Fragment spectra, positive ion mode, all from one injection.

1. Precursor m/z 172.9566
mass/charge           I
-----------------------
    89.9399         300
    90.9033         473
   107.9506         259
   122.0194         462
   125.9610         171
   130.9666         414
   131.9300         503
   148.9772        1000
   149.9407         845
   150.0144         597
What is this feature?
Reads as inorganic or metal-containing ion. Retention 5.4 min.

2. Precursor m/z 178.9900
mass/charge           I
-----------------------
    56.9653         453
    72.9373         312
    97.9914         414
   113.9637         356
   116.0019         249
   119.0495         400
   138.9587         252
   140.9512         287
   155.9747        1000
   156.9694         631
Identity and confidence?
Reads as inorganic or metal-containing ion. Retention 5.4 min.

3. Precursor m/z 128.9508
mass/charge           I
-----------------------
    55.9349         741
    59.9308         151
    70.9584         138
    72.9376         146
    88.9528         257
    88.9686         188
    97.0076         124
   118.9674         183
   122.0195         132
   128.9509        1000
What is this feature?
Reads as inorganic or metal-containing ion. Retention 5.4 min.

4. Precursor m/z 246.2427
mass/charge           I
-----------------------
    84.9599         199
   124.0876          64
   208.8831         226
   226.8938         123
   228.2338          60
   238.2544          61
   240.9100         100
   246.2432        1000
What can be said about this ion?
Tentative composition C14H32NO2+. Retention 5.5 min.

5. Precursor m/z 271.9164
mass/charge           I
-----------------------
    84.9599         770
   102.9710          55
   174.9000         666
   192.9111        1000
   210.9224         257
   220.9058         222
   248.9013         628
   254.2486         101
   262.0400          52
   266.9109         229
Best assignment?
Reads as inorganic or metal-containing ion. Retention 5.5 min.

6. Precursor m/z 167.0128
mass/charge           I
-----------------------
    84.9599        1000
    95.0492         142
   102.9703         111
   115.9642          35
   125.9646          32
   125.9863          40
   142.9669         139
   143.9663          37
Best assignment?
Reads as inorganic or metal-containing ion. Retention 5.5 min.

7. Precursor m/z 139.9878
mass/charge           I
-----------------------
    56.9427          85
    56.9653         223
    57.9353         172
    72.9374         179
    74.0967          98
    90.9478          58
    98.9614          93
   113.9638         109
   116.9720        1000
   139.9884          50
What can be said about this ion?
Reads as inorganic or metal-containing ion. Retention 5.5 min.

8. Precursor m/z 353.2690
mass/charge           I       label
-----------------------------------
    67.0546         465     C5H7+
    81.0701         678     C6H9+
    93.0701         363     C7H9+
    95.0857         625    C7H11+
   107.0856         343    C8H11+
   121.1013         427    C9H13+
   135.1170         384   C10H15+
   149.1326         361   C11H17+
   243.2113         440   C18H27+
   261.2213        1000  C18H29O+
Annotation?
Tentatively the lipid MG 18:3 (C21H36O4, [M+H]+). Retention 5.6 min.

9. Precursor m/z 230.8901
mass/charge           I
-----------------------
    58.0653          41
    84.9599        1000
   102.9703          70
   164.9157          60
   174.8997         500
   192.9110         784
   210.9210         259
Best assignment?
Reads as inorganic or metal-containing ion. Retention 5.6 min.

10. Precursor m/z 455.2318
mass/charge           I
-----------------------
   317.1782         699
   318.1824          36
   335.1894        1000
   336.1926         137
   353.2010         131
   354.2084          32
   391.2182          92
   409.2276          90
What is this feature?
Ranked ion formulas (unconfirmed): C21H35N4O5S+ (97% of fragment height). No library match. Retention 5.6 min.

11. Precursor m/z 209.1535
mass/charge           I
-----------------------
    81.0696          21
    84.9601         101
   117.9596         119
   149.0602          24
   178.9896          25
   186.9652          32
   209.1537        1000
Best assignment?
Reads as inorganic or metal-containing ion. Retention 5.7 min.

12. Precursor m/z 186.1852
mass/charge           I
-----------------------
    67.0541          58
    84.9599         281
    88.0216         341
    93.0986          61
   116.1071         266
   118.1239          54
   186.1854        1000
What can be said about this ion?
The ion is C11H24NO+. A better scan would help confirm this. Retention 5.7 min.

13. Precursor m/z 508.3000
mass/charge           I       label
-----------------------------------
   176.9924         205 C3H7NaO5P+
   195.0030        1000 C3H9NaO6P+
   238.0464         185 C5H14NNaO6P+
   367.3204         288
   433.2308          90
   465.2573          67
   508.2989          73 C22H48NNaO8P+ precursor
What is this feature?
Tentative composition C22H48NNaO8P+. A better scan would help confirm this. Retention 5.7 min.

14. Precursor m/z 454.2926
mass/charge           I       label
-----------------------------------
    57.0703          35
    72.0446          33
    81.0703          37
    95.0856          91    C7H11+
    98.9843          98    H4O4P+
   155.0106         363  C3H8O5P+
   282.2791        1000 C18H36NO+
   283.2826          97
   393.2408         329 C19H38O6P+
What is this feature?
Likely the lipid LPE 16:0 (C21H44NO7P, [M+H]+). Retention 5.7 min.

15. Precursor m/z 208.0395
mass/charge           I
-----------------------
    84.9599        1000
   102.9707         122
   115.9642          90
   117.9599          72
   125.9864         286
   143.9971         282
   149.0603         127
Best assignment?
Likely calcium adduct ion: CaC7H10N3O2+. Retention 5.7 min.

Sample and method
Species: Mus musculus
Instrument: Q Exactive
Preparation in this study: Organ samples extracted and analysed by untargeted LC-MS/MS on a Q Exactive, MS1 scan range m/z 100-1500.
Sex: female
Material: heart
Dataset: ABX 3D Mouse Plates 22-28
Repository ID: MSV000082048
